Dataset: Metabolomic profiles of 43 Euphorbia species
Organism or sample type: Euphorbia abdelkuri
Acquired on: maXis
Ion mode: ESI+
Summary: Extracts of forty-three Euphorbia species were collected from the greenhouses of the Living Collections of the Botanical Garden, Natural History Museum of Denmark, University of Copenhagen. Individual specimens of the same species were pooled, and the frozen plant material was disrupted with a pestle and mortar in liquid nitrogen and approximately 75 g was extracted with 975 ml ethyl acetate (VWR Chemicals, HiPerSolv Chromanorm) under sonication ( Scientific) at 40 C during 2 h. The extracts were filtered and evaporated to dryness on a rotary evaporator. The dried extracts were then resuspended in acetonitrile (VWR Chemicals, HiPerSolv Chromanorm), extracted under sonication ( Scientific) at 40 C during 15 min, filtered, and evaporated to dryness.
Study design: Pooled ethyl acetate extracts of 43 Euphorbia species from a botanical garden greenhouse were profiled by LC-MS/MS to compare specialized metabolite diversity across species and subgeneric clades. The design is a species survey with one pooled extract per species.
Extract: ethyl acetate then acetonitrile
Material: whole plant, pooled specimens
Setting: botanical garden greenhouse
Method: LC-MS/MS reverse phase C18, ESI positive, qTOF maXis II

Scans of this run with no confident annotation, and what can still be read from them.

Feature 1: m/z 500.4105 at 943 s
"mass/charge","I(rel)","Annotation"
"179.179","106",""
"191.176","100",""
"217.193","81","C16H25+"
"327.264","102",""
"405.354","149",""
"423.359","1000","C30H47O+ (loss of C2H7NO2)"
"424.363","223",""
"465.373","61",""
"483.375","226",""
"500.416","125",""
Identity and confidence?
Likely formula C32H50O3 ([M+NH4]+, ion C32H54NO3+). (p = 0.84)

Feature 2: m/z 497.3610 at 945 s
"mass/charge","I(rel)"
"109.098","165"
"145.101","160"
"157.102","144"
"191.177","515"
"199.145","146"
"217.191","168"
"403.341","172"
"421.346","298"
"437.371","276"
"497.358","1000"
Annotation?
Small ions: 145.101 C11H13+. No formula scored well. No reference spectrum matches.

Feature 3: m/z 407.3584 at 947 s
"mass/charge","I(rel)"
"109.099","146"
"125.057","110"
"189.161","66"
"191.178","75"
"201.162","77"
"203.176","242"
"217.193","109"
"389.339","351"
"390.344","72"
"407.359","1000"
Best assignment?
No formula scored well. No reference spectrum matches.

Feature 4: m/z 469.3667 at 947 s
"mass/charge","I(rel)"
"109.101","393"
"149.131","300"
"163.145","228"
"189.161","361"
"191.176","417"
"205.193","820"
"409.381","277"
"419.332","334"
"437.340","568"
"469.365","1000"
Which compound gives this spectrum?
Ion formula C31H49O3+; adduct and structure open. This scan alone may not settle the call.

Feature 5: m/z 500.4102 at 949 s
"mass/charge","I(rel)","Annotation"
"179.177","101",""
"191.177","76",""
"205.194","70","C15H25+"
"217.193","107","C16H25+"
"327.266","143","C23H35O+"
"405.347","173","C30H45+ (loss of C2H9NO3)"
"423.359","1000","C30H47O+ (loss of C2H7NO2)"
"424.362","260",""
"483.377","89",""
"500.407","199","C32H54NO3+ (precursor)"
Which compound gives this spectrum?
Likely formula C32H50O3 ([M+NH4]+, ion C32H54NO3+). (p = 0.83)

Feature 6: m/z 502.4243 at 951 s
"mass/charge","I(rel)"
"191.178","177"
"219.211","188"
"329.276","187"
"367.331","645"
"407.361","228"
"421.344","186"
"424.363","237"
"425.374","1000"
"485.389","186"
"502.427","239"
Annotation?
No formula scored well. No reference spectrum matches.

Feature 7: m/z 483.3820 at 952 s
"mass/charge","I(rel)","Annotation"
"191.180","192",""
"203.178","79","C15H23+"
"205.192","112",""
"217.156","85",""
"395.365","107","C29H47+ (loss of C3H4O3)"
"405.348","419","C30H45+ (loss of C2H6O3)"
"423.358","842","C30H47O+ (loss of C2H4O2)"
"424.363","150",""
"465.377","178",""
"483.381","1000","C32H51O3+ (precursor)"
Identity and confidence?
Likely formula C32H50O3 ([M+H]+, ion C32H51O3+). Class: Prenol lipids. (p = 0.89)

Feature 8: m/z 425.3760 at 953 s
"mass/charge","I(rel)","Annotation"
"109.100","138","C8H13+"
"123.115","196",""
"189.164","91",""
"215.177","123",""
"229.194","252","C17H25+"
"241.193","143","C18H25+"
"247.203","376",""
"259.203","240","C18H27O+"
"407.364","348","C30H47+ (loss of H2O)"
"425.375","1000","C30H49O+ (precursor)"
Annotation?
Ion formula C30H49O+; adduct and structure open. (p = 1.00)

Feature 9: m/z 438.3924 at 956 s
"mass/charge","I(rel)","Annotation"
"109.100","29",""
"119.085","93","C9H11+"
"133.100","241","C10H13+"
"135.115","176","C10H15+"
"175.147","1000","C13H19+"
"176.150","92",""
"193.157","576","C13H21O+"
"194.160","49",""
"405.354","38",""
"421.339","45",""
What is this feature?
Likely formula C27H48O3 ([M+NH4]+, ion C27H52NO3+). (p = 0.89)

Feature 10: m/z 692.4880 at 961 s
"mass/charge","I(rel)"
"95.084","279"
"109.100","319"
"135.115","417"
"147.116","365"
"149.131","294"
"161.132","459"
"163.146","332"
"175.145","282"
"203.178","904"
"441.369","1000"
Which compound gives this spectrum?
Small ions: 163.146 C12H19+, 161.132 C12H17+, 147.116 C11H15+, 135.115 C10H15+, 95.084 C7H11+. No formula scored well. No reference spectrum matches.

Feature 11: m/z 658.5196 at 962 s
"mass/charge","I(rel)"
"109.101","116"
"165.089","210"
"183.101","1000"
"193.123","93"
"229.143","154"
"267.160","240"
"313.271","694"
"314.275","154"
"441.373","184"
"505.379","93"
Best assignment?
Small ions: 109.101 C8H13+. No formula scored well. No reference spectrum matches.

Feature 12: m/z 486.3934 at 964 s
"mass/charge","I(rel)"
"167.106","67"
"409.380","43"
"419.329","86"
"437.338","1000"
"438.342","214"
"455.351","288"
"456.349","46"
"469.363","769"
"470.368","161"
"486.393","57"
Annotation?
Mass differences fit CH5N to 455.351. Formula candidates: C31H52NO3+ (score 0.85, explains 67%). Under C31H52NO3+: fragments: 469.363 C31H49O3+, 455.351 C30H47O3+, 437.338 C30H45O2+, 419.329 C30H43O+, 409.380 C30H49+, 167.106 C10H15O2+. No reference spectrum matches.

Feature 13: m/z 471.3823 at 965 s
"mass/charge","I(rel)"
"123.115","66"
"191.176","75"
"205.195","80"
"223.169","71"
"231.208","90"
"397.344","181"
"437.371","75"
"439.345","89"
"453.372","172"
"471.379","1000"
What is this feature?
Ion formula C31H51O3+; adduct and structure open. This scan alone may not settle the call.

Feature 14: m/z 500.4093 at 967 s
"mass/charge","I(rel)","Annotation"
"121.100","59",""
"189.167","76",""
"191.178","247",""
"203.176","86",""
"405.346","137",""
"423.358","1000","C30H47O+ (loss of C2H7NO2)"
"424.362","159",""
"441.358","78",""
"483.380","580","C32H51O3+ (loss of NH3)"
"484.381","156",""
Annotation?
Likely formula C32H50O3 ([M+NH4]+, ion C32H54NO3+). (p = 0.86)

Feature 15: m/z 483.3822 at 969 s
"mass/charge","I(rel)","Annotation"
"95.085","57","C7H11+"
"135.080","54","C9H11O+"
"149.096","64",""
"191.177","53",""
"205.194","64","C15H25+"
"405.352","63",""
"423.361","415","C30H47O+ (loss of C2H4O2)"
"424.361","91",""
"441.369","205","C30H49O2+ (loss of C2H2O)"
"483.380","1000","C32H51O3+ (precursor)"
Identity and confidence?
Tentative composition C32H51O3+. This ion alone may not settle the call. (p = 0.65)

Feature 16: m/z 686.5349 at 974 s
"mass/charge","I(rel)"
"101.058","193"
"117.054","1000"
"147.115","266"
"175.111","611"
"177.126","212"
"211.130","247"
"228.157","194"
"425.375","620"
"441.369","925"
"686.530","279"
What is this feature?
Small ions: 117.054 C5H9O3+. No formula scored well. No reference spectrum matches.

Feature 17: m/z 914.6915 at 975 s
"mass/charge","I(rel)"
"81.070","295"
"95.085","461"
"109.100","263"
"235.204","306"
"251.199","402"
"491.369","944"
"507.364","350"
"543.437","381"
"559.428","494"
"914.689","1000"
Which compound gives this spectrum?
Small ions: 109.100 C8H13+, 95.085 C7H11+, 81.070 C6H9+. No formula scored well. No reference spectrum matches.

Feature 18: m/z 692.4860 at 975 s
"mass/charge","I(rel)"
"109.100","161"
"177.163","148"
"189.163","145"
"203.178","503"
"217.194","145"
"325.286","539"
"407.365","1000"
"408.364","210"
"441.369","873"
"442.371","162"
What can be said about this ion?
Small ions: 109.100 C8H13+. No formula scored well. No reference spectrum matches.

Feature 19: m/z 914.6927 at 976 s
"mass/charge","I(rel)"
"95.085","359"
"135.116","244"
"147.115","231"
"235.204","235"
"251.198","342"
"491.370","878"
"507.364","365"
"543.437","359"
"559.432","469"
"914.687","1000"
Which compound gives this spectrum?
Small ions: 135.116 C10H15+, 95.085 C7H11+. No formula scored well. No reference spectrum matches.

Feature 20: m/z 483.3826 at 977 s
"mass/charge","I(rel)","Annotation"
"189.162","172","C14H21+"
"205.194","677","C15H25+"
"219.172","218","C15H23O+"
"219.208","157","C16H27+"
"245.224","317","C18H29+"
"395.364","396","C29H47+ (loss of C3H4O3)"
"405.348","156","C30H45+ (loss of C2H6O3)"
"423.359","1000","C30H47O+ (loss of C2H4O2)"
"424.363","219",""
"483.380","996","C32H51O3+ (precursor)"
Best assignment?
Likely formula C32H50O3 ([M+H]+, ion C32H51O3+). (p = 0.87)

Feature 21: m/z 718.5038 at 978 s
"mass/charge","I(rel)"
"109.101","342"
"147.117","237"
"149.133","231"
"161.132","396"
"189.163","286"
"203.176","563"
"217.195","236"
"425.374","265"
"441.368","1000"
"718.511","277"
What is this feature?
No formula scored well. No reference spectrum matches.

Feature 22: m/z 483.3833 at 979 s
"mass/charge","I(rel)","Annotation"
"175.110","81","C12H15O+"
"189.163","91","C14H21+"
"205.194","398","C15H25+"
"219.172","125","C15H23O+"
"245.225","194","C18H29+"
"395.364","259","C29H47+ (loss of C3H4O3)"
"405.349","96","C30H45+ (loss of C2H6O3)"
"423.360","712","C30H47O+ (loss of C2H4O2)"
"424.362","151",""
"483.381","1000","C32H51O3+ (precursor)"
Best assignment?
Likely formula C32H50O3 ([M+H]+, ion C32H51O3+). (p = 0.87)

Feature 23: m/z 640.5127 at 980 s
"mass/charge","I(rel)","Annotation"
"133.100","146","C10H13+"
"259.204","462","C18H27O+"
"275.199","280","C18H27O2+"
"313.272","1000","C19H37O3+"
"333.240","379","C21H33O3+"
"349.234","157","C21H33O4+"
"507.401","625","C31H55O5+"
"508.402","118",""
"571.468","121",""
"589.478","401",""
What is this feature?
Tentative composition C37H70NO7+. This ion alone may not settle the call. (p = 0.71)

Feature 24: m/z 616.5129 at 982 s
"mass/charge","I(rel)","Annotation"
"95.084","84","C7H11+"
"235.204","88","C16H27O+"
"285.240","86","C17H33O3+"
"309.239","661","C19H33O3+"
"313.271","1000","C19H37O3+"
"314.274","128",""
"495.401","401",""
"496.403","65",""
"547.469","441",""
"548.470","92",""
Which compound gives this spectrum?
Tentative composition C35H70NO7+.

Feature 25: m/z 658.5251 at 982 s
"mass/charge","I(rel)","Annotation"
"109.100","115","C8H13+"
"139.110","141","C9H15O+"
"193.121","131","C12H17O2+"
"229.141","162","C12H21O4+"
"267.157","430","C15H23O4+"
"313.271","1000","C19H37O3+"
"314.275","113",""
"385.255","243","C21H37O6+"
"505.384","117",""
"623.476","190",""
Annotation?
Tentative composition C37H72NO8+.

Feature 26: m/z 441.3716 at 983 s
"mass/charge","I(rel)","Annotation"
"95.086","64",""
"109.100","70","C8H13+"
"123.117","58","C9H15+"
"137.131","73","C10H17+"
"149.131","58",""
"191.179","70",""
"205.192","53",""
"405.354","58",""
"423.356","113",""
"441.370","1000","C30H49O2+ (precursor)"
What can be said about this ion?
Ion formula C30H49O2+; adduct and structure open. Class: Prenol lipids. (p = 1.00)

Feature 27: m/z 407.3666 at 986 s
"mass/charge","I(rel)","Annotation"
"95.085","94","C7H11+"
"109.101","108","C8H13+"
"177.163","181","C13H21+"
"187.147","73","C14H19+"
"189.162","260","C14H21+"
"201.161","86",""
"203.179","102","C15H23+"
"205.195","78",""
"217.195","138",""
"407.363","1000","C30H47+ (precursor)"
Which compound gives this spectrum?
Tentative composition C30H47+. Possibly formed in the source. (p = 0.87)

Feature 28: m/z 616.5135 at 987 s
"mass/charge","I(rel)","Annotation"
"235.203","146","C16H27O+"
"285.240","283","C17H33O3+"
"309.240","735","C19H33O3+"
"313.271","1000","C19H37O3+"
"314.275","116",""
"337.271","192","C21H37O3+"
"439.338","142",""
"495.401","628",""
"547.468","616",""
"548.473","127",""
Which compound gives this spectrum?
Tentative composition C35H70NO7+.

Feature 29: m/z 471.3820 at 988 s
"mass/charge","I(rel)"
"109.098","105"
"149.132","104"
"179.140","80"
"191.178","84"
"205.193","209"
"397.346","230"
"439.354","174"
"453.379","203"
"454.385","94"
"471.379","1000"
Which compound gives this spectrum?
Tentative composition C31H51O3+.

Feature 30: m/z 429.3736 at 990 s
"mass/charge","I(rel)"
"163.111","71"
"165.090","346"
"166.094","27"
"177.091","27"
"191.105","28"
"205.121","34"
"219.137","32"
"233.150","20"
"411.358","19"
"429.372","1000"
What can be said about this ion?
Small ions: 165.090 C10H13O2+, 163.111 C11H15O+. No formula scored well. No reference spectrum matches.

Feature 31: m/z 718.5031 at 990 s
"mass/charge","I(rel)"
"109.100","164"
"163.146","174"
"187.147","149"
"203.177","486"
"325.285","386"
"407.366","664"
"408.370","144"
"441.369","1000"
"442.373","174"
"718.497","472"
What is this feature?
Small ions: 109.100 C8H13+. No formula scored well. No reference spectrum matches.

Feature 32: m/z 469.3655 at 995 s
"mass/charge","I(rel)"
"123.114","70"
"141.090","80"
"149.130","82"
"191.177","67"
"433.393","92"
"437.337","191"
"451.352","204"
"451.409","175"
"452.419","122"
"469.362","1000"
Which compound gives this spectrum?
Tentative composition C31H49O3+. This ion alone may not settle the call.

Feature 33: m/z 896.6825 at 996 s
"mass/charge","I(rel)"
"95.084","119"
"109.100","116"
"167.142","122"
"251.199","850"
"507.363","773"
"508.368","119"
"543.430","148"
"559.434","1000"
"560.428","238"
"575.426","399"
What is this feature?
Small ions: 109.100 C8H13+, 95.084 C7H11+. No formula scored well. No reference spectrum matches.

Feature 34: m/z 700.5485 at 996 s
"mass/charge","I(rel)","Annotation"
"99.042","124",""
"121.099","68",""
"133.099","179",""
"135.078","444",""
"149.095","115","C10H13O+"
"173.131","227","C13H17+"
"191.142","153","C13H19O+"
"191.174","76",""
"225.146","1000","C13H21O3+"
"295.160","62",""
Which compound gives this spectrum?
Tentative composition C43H74NO6+. (p = 0.64)
